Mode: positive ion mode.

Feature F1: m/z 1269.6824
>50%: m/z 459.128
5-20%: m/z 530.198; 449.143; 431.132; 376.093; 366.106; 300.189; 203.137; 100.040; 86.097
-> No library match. No confident formula. Fragments with one fitting formula: 100.040 C4H6NO2+, 86.097 C5H12N+. RT = 26.6 min

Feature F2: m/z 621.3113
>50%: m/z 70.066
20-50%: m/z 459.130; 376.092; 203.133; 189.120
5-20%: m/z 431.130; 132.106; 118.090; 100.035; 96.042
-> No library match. No confident formula. Fragments with one fitting formula: 70.066 C4H8N+. RT = 26.2 min

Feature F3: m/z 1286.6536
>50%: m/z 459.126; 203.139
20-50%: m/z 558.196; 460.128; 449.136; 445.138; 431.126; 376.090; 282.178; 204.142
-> Likely formula C63H88N12O17 ([M+H]+, ion C63H89N12O17+). What was isolated is the M+1 isotope of that ion. RT = 26.3 min

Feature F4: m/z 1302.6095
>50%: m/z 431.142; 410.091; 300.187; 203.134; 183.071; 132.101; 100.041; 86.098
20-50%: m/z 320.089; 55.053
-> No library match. No confident formula. Fragments with one fitting formula: 55.053 C4H7+. RT = 25.8 min

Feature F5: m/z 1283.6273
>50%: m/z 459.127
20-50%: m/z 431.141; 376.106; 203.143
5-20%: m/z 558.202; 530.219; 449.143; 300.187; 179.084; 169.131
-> Likely formula C63H86N12O17 ([M+H]+, ion C63H87N12O17+). This scan alone may not settle the call. RT = 26.5 min.
Ranked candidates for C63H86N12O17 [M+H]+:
  Actinomycin Pip 1d, Cc1c2oc3c(C)ccc(C(=O)NC4C(O)=NC(C(C)C)C(=O)N5CCCC5C(=O)N(C)CC(=O)N(C)C(C(C)C)C(=O)OC4C)c3nc-2c(C(=O)NC2C(O)=NC(C(C)C)C(=O)N3CCC(=O)CC3C(=O)N(C)CC(=O)N(C)C(C(C)C)C(=O)OC2C)c(N)c1=O (21%)
  not listed (79%)

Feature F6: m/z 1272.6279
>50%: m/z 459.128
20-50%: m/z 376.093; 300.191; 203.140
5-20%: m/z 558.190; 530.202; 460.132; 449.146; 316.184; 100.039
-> [M+H]+ of C62H86N12O17; a weak lead is Actinomycin X0(beta), Cc1c2oc3c(C)ccc(C(=O)NC4C(=O)NC(C(C)C)C(=O)N5CCCC5C(=O)N(C)CC(=O)N(C)C(C(C)C)C(=O)OC4C)c3nc-2c(C(=O)NC2C(=O)NC(C(C)C)C(=O)N3CC(O)CC3C(=O)N(C)CC(=O)N(C)C(C(C)C)C(=O)OC2C)c(N)c1=O or something close to it. What was isolated is the M+1 isotope of that ion. RT = 25.9 min

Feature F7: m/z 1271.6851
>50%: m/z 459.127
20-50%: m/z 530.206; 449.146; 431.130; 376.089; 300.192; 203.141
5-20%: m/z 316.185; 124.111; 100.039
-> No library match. No confident formula. RT = 26.1 min

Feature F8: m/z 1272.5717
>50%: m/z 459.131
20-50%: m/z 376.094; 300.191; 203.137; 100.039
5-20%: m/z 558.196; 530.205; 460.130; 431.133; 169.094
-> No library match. No confident formula. RT = 26.1 min

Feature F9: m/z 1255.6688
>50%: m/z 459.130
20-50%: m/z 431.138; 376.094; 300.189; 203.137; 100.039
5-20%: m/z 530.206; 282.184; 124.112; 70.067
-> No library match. No confident formula. Fragments with one fitting formula: 70.067 C4H8N+. RT = 26.5 min

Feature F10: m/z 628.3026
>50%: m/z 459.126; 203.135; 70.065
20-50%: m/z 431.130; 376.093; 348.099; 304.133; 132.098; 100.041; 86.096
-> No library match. No confident formula. Fragments with one fitting formula: 100.041 C4H6NO2+, 86.096 C5H12N+, 70.065 C4H8N+. RT = 26.3 min

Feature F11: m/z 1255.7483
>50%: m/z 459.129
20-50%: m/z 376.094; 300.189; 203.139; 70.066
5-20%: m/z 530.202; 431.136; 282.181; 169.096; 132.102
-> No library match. No confident formula. Fragments with one fitting formula: 70.066 C4H8N+. RT = 26.6 min

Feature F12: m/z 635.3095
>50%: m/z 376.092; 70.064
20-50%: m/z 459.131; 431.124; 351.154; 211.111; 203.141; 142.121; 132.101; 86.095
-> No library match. No confident formula. Fragments with one fitting formula: 86.095 C5H12N+, 70.064 C4H8N+. RT = 26.6 min

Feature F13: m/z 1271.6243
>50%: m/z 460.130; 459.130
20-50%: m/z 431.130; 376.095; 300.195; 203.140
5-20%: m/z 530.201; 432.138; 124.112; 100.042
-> Ion formula probably C62H87N12O17+. Class: Peptidomimetics. RT = 26.6 min.
Ranked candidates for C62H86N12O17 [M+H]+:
  Actinomycin X0(beta), Cc1c2oc3c(C)ccc(C(=O)NC4C(=O)NC(C(C)C)C(=O)N5CCCC5C(=O)N(C)CC(=O)N(C)C(C(C)C)C(=O)OC4C)c3nc-2c(C(=O)NC2C(=O)NC(C(C)C)C(=O)N3CC(O)CC3C(=O)N(C)CC(=O)N(C)C(C(C)C)C(=O)OC2C)c(N)c1=O (20%)
  Cc1c2oc3c(C)ccc(C(=O)NC4C(=O)NC(C(C)C)C(=O)N5CC(O)CC5C(=O)N(C)CC(=O)N(C)C(C(C)C)C(=O)OC4C)c3nc-2c(C(=O)NC2C(=O)NC(C(C)C)C(=O)N3CCCC3C(=O)N(C)CC(=O)N(C)C(C(C)C)C(=O)OC2C)c(N)c1=O (14%)
  Cc1c2oc3c(C)c(O)c(N)c(C(=O)NC4C(=O)NC(C(C)C)C(=O)N5CCCC5C(=O)N(C)CC(=O)N(C)C(C(C)C)C(=O)OC4C)c3nc-2c(C(=O)NC2C(=O)NC(C(C)C)C(=O)N3CCCC3C(=O)N(C)CC(=O)N(C)C(C(C)C)C(=O)OC2C)cc1=O (10%)
  not listed (56%)

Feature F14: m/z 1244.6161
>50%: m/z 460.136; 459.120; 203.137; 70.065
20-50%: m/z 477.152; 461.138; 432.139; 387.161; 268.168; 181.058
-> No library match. No confident formula. Fragments with one fitting formula: 70.065 C4H8N+. RT = 26.3 min

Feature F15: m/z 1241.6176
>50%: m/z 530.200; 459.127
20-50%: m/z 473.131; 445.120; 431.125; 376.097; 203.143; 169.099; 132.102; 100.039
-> Likely formula C61H84N12O16 ([M+H]+, ion C61H85N12O16+). Class: Peptidomimetics. RT = 26.4 min.
Ranked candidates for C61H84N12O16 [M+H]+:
  Cc1c2oc3c(C)ccc(C(=O)NC4C(=O)NC(C(C)C)C(=O)N5CCCC5C(=O)N(C)CC(=O)N(C)C(C(C)C)C(=O)OC4C)c3nc-2c(C(=O)NC2C(=O)NC(C(C)C)C(=O)N3CCC3C(=O)N(C)CC(=O)N(C)C(C(C)C)C(=O)OC2C)c(N)c1=O (37%)
  Cc1ccc(C(=O)NC2C(=O)NC(C(C)C)C(=O)N3CCCC3C(=O)N(C)CC(=O)N(C)C(C(C)C)C(=O)OC2C)c2nc3c(C(=O)NC4C(=O)NC(C(C)C)C(=O)N5CCCC5C(=O)N(C)CC(=O)N(C)C(C(C)C)C(=O)OC4C)c(N)c(=O)cc-3oc12 (19%)
  Azetomycin I, Cc1c2oc3c(C)ccc(C(=O)NC4C(O)=NC(C(C)C)C(=O)N5CCC5C(=O)N(C)CC(=O)N(C)C(C(C)C)C(=O)OC4C)c3nc-2c(C(=O)NC2C(O)=NC(C(C)C)C(=O)N3CCCC3C(=O)N(C)CC(=O)N(C)C(C(C)C)C(=O)OC2C)c(N)c1=O (7%)
  Aurantin III, Cc1c2oc3cccc(C(=O)NC4C(O)=NC(C(C)C)C(=O)N5CCCC5C(=O)N(C)CC(=O)N(C)C(C(C)C)C(=O)OC4C)c3nc-2c(C(=O)NC2C(O)=NC(C(C)C)C(=O)N3CCCC3C(=O)N(C)CC(=O)N(C)C(C(C)C)C(=O)OC2C)c(N)c1=O (6%)
  Actinomycin Do, Cc1c2oc3c(C)ccc(C(=O)NC4C(O)=NC(C(C)C)C(=O)N5CCCC5C(=O)N(C)CC(=O)N(C)C(C(C)C)C(=O)OC4C)c3nc-2c(C(=O)NC2C(O)=NC(C(C)C)C(=O)N3CCCC3C(O)=NCC(=O)N(C)C(C(C)C)C(=O)OC2C)c(N)c1=O (5%)
  not listed (26%)

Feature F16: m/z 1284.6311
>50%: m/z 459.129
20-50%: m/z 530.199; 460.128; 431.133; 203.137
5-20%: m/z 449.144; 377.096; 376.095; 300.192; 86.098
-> Ion formula probably C63H87N12O17+. What was isolated is the M+1 isotope of that ion. RT = 26.5 min

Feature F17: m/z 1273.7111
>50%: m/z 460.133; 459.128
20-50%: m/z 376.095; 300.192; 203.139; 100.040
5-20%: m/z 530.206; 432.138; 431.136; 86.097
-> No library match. No confident formula. Fragments with one fitting formula: 100.040 C4H6NO2+, 86.097 C5H12N+. RT = 25.9 min

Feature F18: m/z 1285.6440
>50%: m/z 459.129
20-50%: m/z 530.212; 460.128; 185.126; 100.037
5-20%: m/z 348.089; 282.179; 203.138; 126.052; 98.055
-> Likely formula C63H88N12O17 ([M+H]+, ion C63H89N12O17+). Class: Peptidomimetics. RT = 26.4 min.
Ranked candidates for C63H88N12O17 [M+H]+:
  COc1cc(C(=O)NC2C(=O)NC(C(C)C)C(=O)N3CCCC3C(=O)N(C)CC(=O)N(C)C(C(C)C)C(=O)OC2C)c2nc3c(C(=O)NC4C(=O)NC(C(C)C)C(=O)N5CCCC5C(=O)N(C)CC(=O)N(C)C(C(C)C)C(=O)OC4C)c(N)c(=O)c(C)c-3oc2c1C (29%)
  CCC(C)C1NC(=O)C(NC(=O)c2c3nc4c(C(=O)NC5C(=O)NC(C(C)C)C(=O)N6CCCC6C(=O)N(C)CC(=O)N(C)C(C(C)C)C(=O)OC5C)ccc(C)c4oc-3c(C)c(=O)c2N)C(C)OC(=O)C(C(C)C)N(C)C(=O)CN(C)C(=O)C2CC(O)CN2C1=O (29%)
  Actinomycin Pip 1e, Cc1c2oc3c(C)ccc(C(=O)NC4C(O)=NC(C(C)C)C(=O)N5CCCC5C(=O)N(C)CC(=O)N(C)C(C(C)C)C(=O)OC4C)c3nc-2c(C(=O)NC2C(O)=NC(C(C)C)C(=O)N3CCC(O)CC3C(=O)N(C)CC(=O)N(C)C(C(C)C)C(=O)OC2C)c(N)c1=O (10%)
  not listed (32%)

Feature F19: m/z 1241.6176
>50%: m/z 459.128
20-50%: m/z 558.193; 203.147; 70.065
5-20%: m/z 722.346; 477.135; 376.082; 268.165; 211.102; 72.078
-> Ion formula probably C61H85N12O16+. Class: Peptidomimetics. RT = 26.0 min.
Ranked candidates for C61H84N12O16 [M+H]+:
  Cc1c2oc3c(C)ccc(C(=O)NC4C(=O)NC(C(C)C)C(=O)N5CCCC5C(=O)N(C)CC(=O)N(C)C(C(C)C)C(=O)OC4C)c3nc-2c(C(=O)NC2C(=O)NC(C(C)C)C(=O)N3CCC3C(=O)N(C)CC(=O)N(C)C(C(C)C)C(=O)OC2C)c(N)c1=O (38%)
  Azetomycin I, Cc1c2oc3c(C)ccc(C(=O)NC4C(O)=NC(C(C)C)C(=O)N5CCC5C(=O)N(C)CC(=O)N(C)C(C(C)C)C(=O)OC4C)c3nc-2c(C(=O)NC2C(O)=NC(C(C)C)C(=O)N3CCCC3C(=O)N(C)CC(=O)N(C)C(C(C)C)C(=O)OC2C)c(N)c1=O (4%)
  Cc1ccc(C(=O)NC2C(=O)NC(C(C)C)C(=O)N3CCCC3C(=O)N(C)CC(=O)N(C)C(C(C)C)C(=O)OC2C)c2nc3c(C(=O)NC4C(=O)NC(C(C)C)C(=O)N5CCCC5C(=O)N(C)CC(=O)N(C)C(C(C)C)C(=O)OC4C)c(N)c(=O)cc-3oc12 (3%)
  not listed (55%)

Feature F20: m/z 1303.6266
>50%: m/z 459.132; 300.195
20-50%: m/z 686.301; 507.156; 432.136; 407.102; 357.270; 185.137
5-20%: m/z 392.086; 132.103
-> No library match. No confident formula. RT = 26.4 min

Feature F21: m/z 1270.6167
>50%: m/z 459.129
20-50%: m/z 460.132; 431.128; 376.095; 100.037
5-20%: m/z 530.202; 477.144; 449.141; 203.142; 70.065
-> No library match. No confident formula. Fragments with one fitting formula: 70.065 C4H8N+. RT = 26.5 min

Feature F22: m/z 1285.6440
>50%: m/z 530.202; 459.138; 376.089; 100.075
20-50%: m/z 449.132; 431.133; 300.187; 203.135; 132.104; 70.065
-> Ion formula probably C63H89N12O17+. RT = 25.9 min.
Ranked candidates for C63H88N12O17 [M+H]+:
  CCC(C)C1NC(=O)C(NC(=O)c2c3nc4c(C(=O)NC5C(=O)NC(C(C)C)C(=O)N6CCCC6C(=O)N(C)CC(=O)N(C)C(C(C)C)C(=O)OC5C)ccc(C)c4oc-3c(C)c(=O)c2N)C(C)OC(=O)C(C(C)C)N(C)C(=O)CN(C)C(=O)C2CC(O)CN2C1=O (20%)
  COc1cc(C(=O)NC2C(=O)NC(C(C)C)C(=O)N3CCCC3C(=O)N(C)CC(=O)N(C)C(C(C)C)C(=O)OC2C)c2nc3c(C(=O)NC4C(=O)NC(C(C)C)C(=O)N5CCCC5C(=O)N(C)CC(=O)N(C)C(C(C)C)C(=O)OC4C)c(N)c(=O)c(C)c-3oc2c1C (14%)
  Actinomycin Pip 1e, Cc1c2oc3c(C)ccc(C(=O)NC4C(O)=NC(C(C)C)C(=O)N5CCCC5C(=O)N(C)CC(=O)N(C)C(C(C)C)C(=O)OC4C)c3nc-2c(C(=O)NC2C(O)=NC(C(C)C)C(=O)N3CCC(O)CC3C(=O)N(C)CC(=O)N(C)C(C(C)C)C(=O)OC2C)c(N)c1=O (6%)
  not listed (60%)

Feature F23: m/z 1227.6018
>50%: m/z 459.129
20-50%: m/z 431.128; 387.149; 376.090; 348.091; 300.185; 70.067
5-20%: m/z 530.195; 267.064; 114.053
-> Ion formula probably C60H83N12O16+. Class: Peptidomimetics. RT = 26.1 min.
Ranked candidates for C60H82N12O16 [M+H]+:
  Cc1c2oc3c(C)ccc(C(=O)NC4C(=O)NC(C)C(=O)N5CCCC5C(=O)N(C)CC(=O)N(C)C(C(C)C)C(=O)OC4C)c3nc-2c(C(=O)NC2C(=O)NC(C(C)C)C(=O)N3CCCC3C(=O)N(C)CC(=O)N(C)C(C(C)C)C(=O)OC2C)c(N)c1=O (19%)
  Cc1c2oc3c(C)ccc(C(=O)NC4C(=O)NC(C(C)C)C(=O)N5CCCC5C(=O)N(C)CC(=O)NC(C(C)C)C(=O)OC4C)c3nc-2c(C(=O)NC2C(=O)NC(C(C)C)C(=O)N3CCCC3C(=O)N(C)CC(=O)NC(C(C)C)C(=O)OC2C)c(N)c1=O (16%)
  Azetomycin II, Cc1c2oc3c(C)ccc(C(=O)NC4C(O)=NC(C(C)C)C(=O)N5CCC5C(=O)N(C)CC(=O)N(C)C(C(C)C)C(=O)OC4C)c3nc-2c(C(=O)NC2C(O)=NC(C(C)C)C(=O)N3CCC3C(=O)N(C)CC(=O)N(C)C(C(C)C)C(=O)OC2C)c(N)c1=O (15%)
  1,8-Didesmethylactinomycin C1, CC(C)C1N=C(O)C(NC(=O)c2c3nc4c(C(=O)NC5C(O)=NC(C(C)C)C(=O)N6CCCC6C(=O)N(C)CC(=O)N(C)C(C(C)C)C(=O)OC5C)cccc4oc-3cc(=O)c2N)C(C)OC(=O)C(C(C)C)N(C)C(=O)CN(C)C(=O)C2CCCN2C1=O (4%)
  not listed (46%)

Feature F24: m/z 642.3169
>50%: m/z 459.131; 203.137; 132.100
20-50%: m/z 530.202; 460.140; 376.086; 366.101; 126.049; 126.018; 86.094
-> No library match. No confident formula. RT = 26.5 min

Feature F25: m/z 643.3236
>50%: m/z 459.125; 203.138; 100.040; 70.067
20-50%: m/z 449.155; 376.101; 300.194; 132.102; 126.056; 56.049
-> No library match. No confident formula. Fragments with one fitting formula: 100.040 C4H6NO2+, 56.049 C3H6N+. RT = 26.4 min

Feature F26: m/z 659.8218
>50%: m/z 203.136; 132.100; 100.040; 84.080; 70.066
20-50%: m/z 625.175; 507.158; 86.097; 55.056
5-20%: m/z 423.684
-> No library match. No confident formula. Fragments with one fitting formula: 100.040 C4H6NO2+, 84.080 C5H10N+, 70.066 C4H8N+. RT = 25.8 min

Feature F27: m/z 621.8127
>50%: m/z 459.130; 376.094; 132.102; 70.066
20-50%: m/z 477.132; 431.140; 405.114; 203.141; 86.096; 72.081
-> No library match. No confident formula. Fragments with one fitting formula: 86.096 C5H12N+, 72.081 C4H10N+, 70.066 C4H8N+. RT = 26.4 min

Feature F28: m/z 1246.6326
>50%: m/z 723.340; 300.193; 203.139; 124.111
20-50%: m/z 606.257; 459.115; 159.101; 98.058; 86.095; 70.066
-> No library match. No confident formula. Fragments with one fitting formula: 86.095 C5H12N+, 70.066 C4H8N+. RT = 26.0 min

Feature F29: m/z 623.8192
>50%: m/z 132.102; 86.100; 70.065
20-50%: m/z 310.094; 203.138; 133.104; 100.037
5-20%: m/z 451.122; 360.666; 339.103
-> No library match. No confident formula. Fragments with one fitting formula: 70.065 C4H8N+. RT = 25.8 min

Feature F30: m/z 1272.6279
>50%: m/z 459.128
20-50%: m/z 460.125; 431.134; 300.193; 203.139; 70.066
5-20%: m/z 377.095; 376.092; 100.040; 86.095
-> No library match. No confident formula. Fragments with one fitting formula: 100.040 C4H6NO2+, 86.095 C5H12N+, 70.066 C4H8N+. RT = 26.5 min

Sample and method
Organism or sample type: Nocardia sp.
Acquired on: 6530A Q-TOF LC/MS
Sample metadata: strain: CC216A; latitude and longitude as deposited: 26.59 N, 102.03 W
Title: Mexican Actinobacterial Isolates
